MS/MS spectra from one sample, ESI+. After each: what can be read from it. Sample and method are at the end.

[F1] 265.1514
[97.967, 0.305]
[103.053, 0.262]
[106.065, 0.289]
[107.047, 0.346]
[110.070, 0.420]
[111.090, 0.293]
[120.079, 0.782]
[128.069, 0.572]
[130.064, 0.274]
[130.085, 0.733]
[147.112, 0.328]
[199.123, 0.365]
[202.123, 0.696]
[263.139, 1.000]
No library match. Ranked ion formulas (unconfirmed): C14H21N2O3+, score 0.22. Eluted at 157 s.

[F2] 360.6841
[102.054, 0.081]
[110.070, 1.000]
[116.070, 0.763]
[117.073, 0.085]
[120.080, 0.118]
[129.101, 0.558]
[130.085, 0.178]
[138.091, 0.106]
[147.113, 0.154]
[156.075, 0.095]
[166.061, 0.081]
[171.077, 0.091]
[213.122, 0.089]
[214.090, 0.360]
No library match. Formula: undetermined. Small ions: 116.070 C5H10NO2+, 102.054 C4H8NO2+. Eluted at 188 s.

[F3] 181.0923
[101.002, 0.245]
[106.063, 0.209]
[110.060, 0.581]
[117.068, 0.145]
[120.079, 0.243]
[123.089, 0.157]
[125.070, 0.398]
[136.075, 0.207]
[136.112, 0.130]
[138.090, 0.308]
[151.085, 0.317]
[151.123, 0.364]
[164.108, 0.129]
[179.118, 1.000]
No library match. Formula: undetermined. Eluted at 172 s.

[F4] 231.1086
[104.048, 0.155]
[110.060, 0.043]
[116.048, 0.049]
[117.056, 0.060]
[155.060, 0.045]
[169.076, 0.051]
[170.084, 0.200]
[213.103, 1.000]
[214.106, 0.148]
Likely formula C13H14N2O2 ([M+H]+, ion C13H15N2O2+). Estimated probability 0.74. Eluted at 160 s.
Peak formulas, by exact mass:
  104.048: C7H6N+ loss of C6H9NO2
  110.060: C6H8NO+ loss of C7H7NO
  116.048: C8H6N+ loss of C5H9NO2
  155.060: C10H7N2+ loss of C3H8O2
  169.076: C11H9N2+ loss of C2H6O2
  213.103: C13H13N2O+ loss of H2O

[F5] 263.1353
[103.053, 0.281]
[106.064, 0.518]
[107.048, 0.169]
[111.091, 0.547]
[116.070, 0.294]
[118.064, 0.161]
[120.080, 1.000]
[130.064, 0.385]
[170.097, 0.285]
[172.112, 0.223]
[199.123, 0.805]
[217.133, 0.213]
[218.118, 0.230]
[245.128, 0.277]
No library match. Ranked ion formulas (unconfirmed): C14H19N2O3+, score 0.74. Assuming C14H19N2O3+: assigned ions: 245.128 C14H17N2O2+, 218.118 C13H16NO2+, 217.133 C13H17N2O+, 199.123 C13H15N2+, 172.112 C12H14N+, 170.097 C12H12N+, 130.064 C9H8N+, 118.064 C8H8N+, 116.070 C5H10NO2+, 111.091 C6H11N2+, 107.048 C7H7O+, 106.064 C7H8N+, 103.053 C8H7+. Eluted at 190 s.

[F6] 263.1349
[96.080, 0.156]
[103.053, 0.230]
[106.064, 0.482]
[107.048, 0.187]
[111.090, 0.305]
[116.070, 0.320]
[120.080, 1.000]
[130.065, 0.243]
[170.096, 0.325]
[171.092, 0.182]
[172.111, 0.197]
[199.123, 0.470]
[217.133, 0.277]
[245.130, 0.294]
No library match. Ranked ion formulas (unconfirmed): C14H19N2O3+, score 0.49. Small ions: 116.070 C5H10NO2+. Eluted at 193 s.

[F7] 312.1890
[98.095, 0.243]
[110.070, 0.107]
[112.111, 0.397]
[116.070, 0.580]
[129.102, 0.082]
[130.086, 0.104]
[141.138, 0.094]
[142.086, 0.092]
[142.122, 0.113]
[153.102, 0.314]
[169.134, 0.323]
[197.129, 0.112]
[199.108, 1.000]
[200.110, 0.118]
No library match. Ranked ion formulas (unconfirmed): C15H26N3O4+, score 0.30. Small ions: 141.138 C8H17N2+, 116.070 C5H10NO2+, 112.111 C7H14N+, 98.095 C6H12N+. Eluted at 156 s.

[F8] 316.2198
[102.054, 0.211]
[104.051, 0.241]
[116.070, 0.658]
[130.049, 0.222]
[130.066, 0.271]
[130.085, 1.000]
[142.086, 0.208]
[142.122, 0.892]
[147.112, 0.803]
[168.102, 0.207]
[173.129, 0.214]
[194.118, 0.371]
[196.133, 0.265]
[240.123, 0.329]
Ion formula probably C15H30N3O4+. Estimated probability 0.53. Eluted at 181 s.
Peak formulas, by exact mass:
  102.054: C4H8NO2+
  116.070: C5H10NO2+
  130.049: C5H8NO3+ loss of C10H22N2O
  130.066: C9H8N+ loss of C6H22N2O4
  130.085: C6H12NO2+ loss of C9H18N2O2
  142.086: C7H12NO2+ loss of C8H18N2O2
  142.122: C8H16NO+ loss of C7H14N2O3
  147.112: C6H15N2O2+ loss of C9H15NO2
  168.102: C9H14NO2+ loss of C6H16N2O2
  173.129: C8H17N2O2+ loss of C7H13NO2
  196.133: C11H18NO2+ loss of C4H12N2O2

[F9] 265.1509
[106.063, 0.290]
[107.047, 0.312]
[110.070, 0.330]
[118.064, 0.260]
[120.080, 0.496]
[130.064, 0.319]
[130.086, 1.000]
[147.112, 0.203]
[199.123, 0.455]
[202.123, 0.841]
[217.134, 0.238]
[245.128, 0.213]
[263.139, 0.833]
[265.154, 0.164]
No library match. Ranked ion formulas (unconfirmed): C14H21N2O3+, score 0.14. Eluted at 159 s.

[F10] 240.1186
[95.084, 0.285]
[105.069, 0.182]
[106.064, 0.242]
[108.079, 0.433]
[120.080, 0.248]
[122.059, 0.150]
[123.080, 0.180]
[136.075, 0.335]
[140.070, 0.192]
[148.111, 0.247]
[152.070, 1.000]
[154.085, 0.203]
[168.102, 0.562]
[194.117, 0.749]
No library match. Ranked ion formulas (unconfirmed): C12H18NO4+, score 0.25. Eluted at 184 s.

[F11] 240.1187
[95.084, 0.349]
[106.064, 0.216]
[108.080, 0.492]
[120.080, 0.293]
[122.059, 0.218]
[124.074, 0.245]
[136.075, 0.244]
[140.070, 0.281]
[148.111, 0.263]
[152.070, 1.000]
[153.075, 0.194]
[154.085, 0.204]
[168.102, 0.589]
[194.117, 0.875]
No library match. Ranked ion formulas (unconfirmed): C12H18NO4+, score 0.24. Eluted at 185 s.

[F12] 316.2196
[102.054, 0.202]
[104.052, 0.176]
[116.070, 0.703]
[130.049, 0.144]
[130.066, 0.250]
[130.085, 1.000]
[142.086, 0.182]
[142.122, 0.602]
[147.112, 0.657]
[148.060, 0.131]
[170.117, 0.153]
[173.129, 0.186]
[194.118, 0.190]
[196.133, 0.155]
Ion formula probably C15H30N3O4+. Estimated probability 0.53. Eluted at 178 s.
Peak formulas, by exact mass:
  102.054: C4H8NO2+
  116.070: C5H10NO2+
  130.049: C5H8NO3+ loss of C10H22N2O
  130.066: C9H8N+ loss of C6H22N2O4
  130.085: C6H12NO2+ loss of C9H18N2O2
  142.086: C7H12NO2+ loss of C8H18N2O2
  142.122: C8H16NO+ loss of C7H14N2O3
  147.112: C6H15N2O2+ loss of C9H15NO2
  148.060: C5H10NO4+ loss of C10H20N2
  170.117: C9H16NO2+ loss of C6H14N2O2
  173.129: C8H17N2O2+ loss of C7H13NO2
  196.133: C11H18NO2+ loss of C4H12N2O2

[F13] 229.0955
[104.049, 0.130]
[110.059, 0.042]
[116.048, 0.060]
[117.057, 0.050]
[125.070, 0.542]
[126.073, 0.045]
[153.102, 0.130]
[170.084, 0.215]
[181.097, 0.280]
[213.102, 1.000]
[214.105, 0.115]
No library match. Ranked ion formulas (unconfirmed): C13H13N2O2+, score 0.82. Assuming C13H13N2O2+: fragment formulas: 125.070 C6H9N2O+, 116.048 C8H6N+, 110.059 C6H8NO+, 104.049 C7H6N+. Eluted at 173 s.

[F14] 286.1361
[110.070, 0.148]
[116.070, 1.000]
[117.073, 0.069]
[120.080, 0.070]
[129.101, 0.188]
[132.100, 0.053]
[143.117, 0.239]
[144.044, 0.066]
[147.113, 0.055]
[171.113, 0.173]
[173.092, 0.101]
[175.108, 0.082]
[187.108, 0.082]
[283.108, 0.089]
Ion formula probably C15H21NNaO3+. Estimated probability 0.65. Eluted at 147 s.
Peak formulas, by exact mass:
  116.070: C5H10NO2+ loss of C10H11NaO
  132.100: C6H14NO2+ loss of C9H7NaO
  144.044: C9H6NO+ loss of C6H15NaO2
  173.092: C10H14NaO+ loss of C5H7NO2
  175.108: C10H16NaO+ loss of C5H5NO2
  187.108: C11H16NaO+ loss of C4H5NO2

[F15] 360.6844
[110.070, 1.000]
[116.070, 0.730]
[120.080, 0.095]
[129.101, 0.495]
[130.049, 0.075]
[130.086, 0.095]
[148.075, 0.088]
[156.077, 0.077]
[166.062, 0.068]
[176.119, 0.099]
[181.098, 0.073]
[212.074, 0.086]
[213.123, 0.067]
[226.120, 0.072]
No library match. Formula: undetermined. Small ions: 116.070 C5H10NO2+. Eluted at 189 s.

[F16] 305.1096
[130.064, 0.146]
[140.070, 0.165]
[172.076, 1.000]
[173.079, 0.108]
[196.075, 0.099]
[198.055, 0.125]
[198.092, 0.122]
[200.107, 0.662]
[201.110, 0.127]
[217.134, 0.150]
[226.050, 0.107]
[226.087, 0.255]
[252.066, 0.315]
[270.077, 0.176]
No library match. Ranked ion formulas (unconfirmed): C15H17N2O5+, score 0.11. Eluted at 155 s.

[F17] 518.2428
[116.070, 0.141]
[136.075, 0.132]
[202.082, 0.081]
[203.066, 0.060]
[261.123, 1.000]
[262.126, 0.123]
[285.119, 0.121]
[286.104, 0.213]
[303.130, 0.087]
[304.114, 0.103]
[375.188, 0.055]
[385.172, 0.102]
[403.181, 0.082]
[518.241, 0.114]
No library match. Formula: undetermined. Small ions: 116.070 C5H10NO2+. Eluted at 146 s.

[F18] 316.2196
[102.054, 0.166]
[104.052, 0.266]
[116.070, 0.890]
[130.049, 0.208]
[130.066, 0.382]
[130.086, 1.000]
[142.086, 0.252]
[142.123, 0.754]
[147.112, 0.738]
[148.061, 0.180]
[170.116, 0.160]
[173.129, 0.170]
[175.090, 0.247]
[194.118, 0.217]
Ion formula probably C15H30N3O4+. Estimated probability 0.53. Eluted at 176 s.
Peak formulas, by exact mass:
  102.054: C4H8NO2+
  116.070: C5H10NO2+
  130.049: C5H8NO3+ loss of C10H22N2O
  130.066: C9H8N+ loss of C6H22N2O4
  130.086: C6H12NO2+ loss of C9H18N2O2
  142.086: C7H12NO2+ loss of C8H18N2O2
  142.123: C8H16NO+ loss of C7H14N2O3
  147.112: C6H15N2O2+ loss of C9H15NO2
  148.061: C5H10NO4+ loss of C10H20N2
  170.116: C9H16NO2+ loss of C6H14N2O2
  173.129: C8H17N2O2+ loss of C7H13NO2

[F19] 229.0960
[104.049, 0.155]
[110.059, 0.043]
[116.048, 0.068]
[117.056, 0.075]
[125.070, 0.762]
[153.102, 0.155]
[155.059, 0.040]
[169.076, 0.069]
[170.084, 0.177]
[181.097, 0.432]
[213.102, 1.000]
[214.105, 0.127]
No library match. Ranked ion formulas (unconfirmed): C13H13N2O2+, score 0.81. Assuming C13H13N2O2+: main product ions: 169.076 C11H9N2+, 155.059 C10H7N2+, 125.070 C6H9N2O+, 116.048 C8H6N+, 110.059 C6H8NO+, 104.049 C7H6N+. Eluted at 171 s.

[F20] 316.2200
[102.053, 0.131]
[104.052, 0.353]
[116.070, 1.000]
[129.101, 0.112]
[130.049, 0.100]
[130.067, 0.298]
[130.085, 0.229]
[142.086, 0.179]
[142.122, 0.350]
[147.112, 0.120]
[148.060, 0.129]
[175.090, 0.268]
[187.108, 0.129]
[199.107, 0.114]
Ion formula probably C15H30N3O4+. Estimated probability 0.53. Eluted at 164 s.
Peak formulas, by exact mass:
  102.053: C4H8NO2+
  116.070: C5H10NO2+
  129.101: C6H13N2O+ loss of C9H17NO3
  130.049: C5H8NO3+ loss of C10H22N2O
  130.085: C6H12NO2+ loss of C9H18N2O2
  142.086: C7H12NO2+ loss of C8H18N2O2
  142.122: C8H16NO+ loss of C7H14N2O3
  147.112: C6H15N2O2+ loss of C9H15NO2
  148.060: C5H10NO4+ loss of C10H20N2
  199.107: C9H15N2O3+ loss of C6H15NO

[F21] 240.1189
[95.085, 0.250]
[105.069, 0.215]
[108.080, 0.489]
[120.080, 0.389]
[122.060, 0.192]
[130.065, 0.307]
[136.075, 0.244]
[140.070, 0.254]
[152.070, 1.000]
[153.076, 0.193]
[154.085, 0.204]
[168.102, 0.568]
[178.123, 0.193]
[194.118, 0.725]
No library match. Ranked ion formulas (unconfirmed): C12H18NO4+, score 0.23. Eluted at 178 s.

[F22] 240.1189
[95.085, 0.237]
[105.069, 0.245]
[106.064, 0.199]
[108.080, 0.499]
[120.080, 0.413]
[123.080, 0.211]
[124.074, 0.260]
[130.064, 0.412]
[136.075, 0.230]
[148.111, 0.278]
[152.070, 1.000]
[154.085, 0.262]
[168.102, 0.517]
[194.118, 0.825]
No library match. Ranked ion formulas (unconfirmed): C12H18NO4+, score 0.69. Top candidate: [M+H]+ of C12H17NO4. Assuming C12H18NO4+: peaks explained: 194.118 C11H16NO2+, 168.102 C9H14NO2+, 154.085 C8H12NO2+, 152.070 C8H10NO2+, 148.111 C10H14N+, 136.075 C8H10NO+, 130.064 C9H8N+, 124.074 C7H10NO+, 123.080 C8H11O+, 108.080 C7H10N+, 106.064 C7H8N+, 105.069 C8H9+, 95.085 C7H11+. Eluted at 177 s.

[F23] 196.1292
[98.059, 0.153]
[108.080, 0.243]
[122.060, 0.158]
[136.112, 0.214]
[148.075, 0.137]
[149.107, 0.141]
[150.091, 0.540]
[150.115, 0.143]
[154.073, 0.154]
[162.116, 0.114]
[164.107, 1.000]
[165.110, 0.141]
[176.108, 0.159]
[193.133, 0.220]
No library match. Formula: undetermined. Eluted at 182 s.

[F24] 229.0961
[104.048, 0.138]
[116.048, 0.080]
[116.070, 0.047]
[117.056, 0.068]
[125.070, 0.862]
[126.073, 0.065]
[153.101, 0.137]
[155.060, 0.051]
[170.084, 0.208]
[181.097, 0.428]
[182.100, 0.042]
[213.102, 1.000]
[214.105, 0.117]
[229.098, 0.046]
Likely formula C10H16N2O2S ([M+H]+, ion C10H17N2O2S+). A better scan would help confirm this. Estimated probability 0.86. Eluted at 170 s.
Peak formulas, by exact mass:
  104.048: C7H6N+ loss of C3H11NO2S
  116.048: C8H6N+ loss of C2H11NO2S
  116.070: C5H10NO2+ loss of C5H7NS
  125.070: C6H9N2O+ loss of C4H8OS
  153.101: C8H13N2O+ loss of C2H4OS
  181.097: C9H13N2O2+ loss of CH4S
  229.098: precursor
Candidates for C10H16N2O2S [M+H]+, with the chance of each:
  cyclo(methionylpropyl), CSCCC1NC(=O)C2CCCN2C1=O: 0.43
  none of these: 0.57

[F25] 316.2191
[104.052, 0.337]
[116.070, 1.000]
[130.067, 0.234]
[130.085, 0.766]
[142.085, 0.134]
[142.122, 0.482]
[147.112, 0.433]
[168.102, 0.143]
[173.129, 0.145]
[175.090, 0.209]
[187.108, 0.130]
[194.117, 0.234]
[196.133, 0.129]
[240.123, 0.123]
Ion formula probably C15H30N3O4+. Estimated probability 0.53. Eluted at 194 s.
Peak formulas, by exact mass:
  116.070: C5H10NO2+
  130.085: C6H12NO2+ loss of C9H18N2O2
  142.085: C7H12NO2+ loss of C8H18N2O2
  142.122: C8H16NO+ loss of C7H14N2O3
  147.112: C6H15N2O2+ loss of C9H15NO2
  168.102: C9H14NO2+ loss of C6H16N2O2
  173.129: C8H17N2O2+ loss of C7H13NO2
  187.108: C8H15N2O3+ loss of C7H15NO
  196.133: C11H18NO2+ loss of C4H12N2O2

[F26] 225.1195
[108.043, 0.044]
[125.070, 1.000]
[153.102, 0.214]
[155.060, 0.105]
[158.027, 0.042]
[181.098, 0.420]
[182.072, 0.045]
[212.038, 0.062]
Ion formula probably C11H17N2O3+. A better scan would help confirm this. Estimated probability 0.83. Eluted at 183 s.
Peak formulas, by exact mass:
  108.043: C6H6NO+ loss of C5H11NO2
  125.070: C6H9N2O+ loss of C5H8O2
  153.102: C8H13N2O+ loss of C3H4O2
  155.060: C10H7N2+ loss of CH10O3
  181.098: C9H13N2O2+ loss of C2H4O

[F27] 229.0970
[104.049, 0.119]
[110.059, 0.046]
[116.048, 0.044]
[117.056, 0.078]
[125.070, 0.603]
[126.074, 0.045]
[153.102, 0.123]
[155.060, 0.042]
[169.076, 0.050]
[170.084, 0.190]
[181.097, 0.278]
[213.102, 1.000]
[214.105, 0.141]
Ion formula C10H17N2O2S+; adduct and structure open. A better scan would help confirm this. Much of the strong signal is not assigned to this ion. Eluted at 175 s.

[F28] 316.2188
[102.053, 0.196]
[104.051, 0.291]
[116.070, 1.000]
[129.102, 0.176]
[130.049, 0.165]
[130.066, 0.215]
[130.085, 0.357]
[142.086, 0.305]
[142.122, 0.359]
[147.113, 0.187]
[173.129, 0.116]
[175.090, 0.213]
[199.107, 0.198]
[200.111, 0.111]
Ion formula probably C15H30N3O4+. Estimated probability 0.53. Eluted at 161 s.
Peak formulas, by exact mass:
  102.053: C4H8NO2+
  116.070: C5H10NO2+
  129.102: C6H13N2O+ loss of C9H17NO3
  130.049: C5H8NO3+ loss of C10H22N2O
  130.066: C9H8N+ loss of C6H22N2O4
  130.085: C6H12NO2+ loss of C9H18N2O2
  142.086: C7H12NO2+ loss of C8H18N2O2
  142.122: C8H16NO+ loss of C7H14N2O3
  147.113: C6H15N2O2+ loss of C9H15NO2
  173.129: C8H17N2O2+ loss of C7H13NO2
  199.107: C9H15N2O3+ loss of C6H15NO

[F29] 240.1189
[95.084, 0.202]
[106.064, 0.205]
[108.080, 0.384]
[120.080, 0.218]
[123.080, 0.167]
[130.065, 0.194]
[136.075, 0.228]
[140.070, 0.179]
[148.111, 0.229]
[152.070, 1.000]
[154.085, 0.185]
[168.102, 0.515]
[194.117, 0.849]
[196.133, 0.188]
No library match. Ranked ion formulas (unconfirmed): C12H18NO4+, score 0.76. Top candidate: [M+H]+ of C12H17NO4. Assuming C12H18NO4+: fragments: 196.133 C11H18NO2+, 194.117 C11H16NO2+, 168.102 C9H14NO2+, 154.085 C8H12NO2+, 152.070 C8H10NO2+, 148.111 C10H14N+, 140.070 C7H10NO2+, 136.075 C8H10NO+, 130.065 C9H8N+, 123.080 C8H11O+, 108.080 C7H10N+, 106.064 C7H8N+, 95.084 C7H11+. Eluted at 180 s.

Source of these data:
Organism: Photorhabdus or Xenorhabdus
MS platform: impact
Preparation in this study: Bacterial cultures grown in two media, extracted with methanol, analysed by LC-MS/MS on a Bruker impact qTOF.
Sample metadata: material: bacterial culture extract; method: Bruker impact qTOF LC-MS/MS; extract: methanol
Data set: PhotoXeno Thai screen
